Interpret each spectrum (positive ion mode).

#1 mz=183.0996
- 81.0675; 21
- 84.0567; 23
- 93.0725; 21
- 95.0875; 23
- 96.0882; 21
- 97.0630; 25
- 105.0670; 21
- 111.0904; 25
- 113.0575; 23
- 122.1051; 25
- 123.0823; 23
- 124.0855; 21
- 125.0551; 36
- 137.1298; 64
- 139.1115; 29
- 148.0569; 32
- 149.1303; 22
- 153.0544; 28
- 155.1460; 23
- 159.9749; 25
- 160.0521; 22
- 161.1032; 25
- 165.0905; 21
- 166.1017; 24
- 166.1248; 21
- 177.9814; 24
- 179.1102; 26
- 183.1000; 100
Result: Tentative composition C6H11N6O+. A better scan would help confirm this. Some main peaks are unassigned, so the spectrum may be mixed. tR 3.4 min.

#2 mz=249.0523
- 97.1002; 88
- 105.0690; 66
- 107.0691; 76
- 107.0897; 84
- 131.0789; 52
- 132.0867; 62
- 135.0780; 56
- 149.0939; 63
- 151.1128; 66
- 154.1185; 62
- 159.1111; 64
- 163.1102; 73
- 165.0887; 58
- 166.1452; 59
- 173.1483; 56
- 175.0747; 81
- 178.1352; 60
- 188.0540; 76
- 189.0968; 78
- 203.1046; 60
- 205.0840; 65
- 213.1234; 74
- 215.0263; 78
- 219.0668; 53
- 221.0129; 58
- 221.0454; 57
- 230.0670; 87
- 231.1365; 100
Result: Tentative composition C11H14KO4+. Another ion of the same compound would help confirm this. Some main peaks are unassigned, so the spectrum may be mixed. tR 3.3 min.

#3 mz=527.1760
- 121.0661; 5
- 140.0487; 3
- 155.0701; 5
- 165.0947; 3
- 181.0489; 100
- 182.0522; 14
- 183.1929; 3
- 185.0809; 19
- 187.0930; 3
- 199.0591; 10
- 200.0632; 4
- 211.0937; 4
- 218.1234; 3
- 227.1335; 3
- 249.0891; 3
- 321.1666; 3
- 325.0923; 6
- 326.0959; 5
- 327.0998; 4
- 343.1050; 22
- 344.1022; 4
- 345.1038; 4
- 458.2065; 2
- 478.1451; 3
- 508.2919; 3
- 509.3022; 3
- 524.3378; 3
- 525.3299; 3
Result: Tentatively COc1cc(C(=O)OCC2OC(Oc3cc(OC)c(OC)c(OC)c3)C(O)C(O)C2O)cc(OC)c1O or a related isomer (C24H30O13, [M+H]+). Likely class: Tannins. tR 3.4 min.
Fragment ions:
325.0923: C15H17O8+
199.0591: C9H11O5+
185.0809: C9H13O4+
181.0489: C9H9O4+
155.0701: C8H11O3+
Candidates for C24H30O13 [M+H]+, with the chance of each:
0.12 COc1cc(C(=O)OCC2OC(Oc3cc(OC)c(OC)c(OC)c3)C(O)C(O)C2O)cc(OC)c1O
0.04 COc1cc(OC)c(OC2OC(COC(=O)c3cc(OC)c(O)c(OC)c3)C(O)C(O)C2O)c(OC)c1 (in silico)
0.84 not listed

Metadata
Sample origin: Homo sapiens
Instrument: maXis
Preparation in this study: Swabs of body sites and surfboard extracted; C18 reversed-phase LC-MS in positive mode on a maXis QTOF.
Sample: material: skin swab: Mouth; method: C18 reversed phase, positive mode, maXis
Project: Surferbiome Ireland
Tags: surfer, american gut
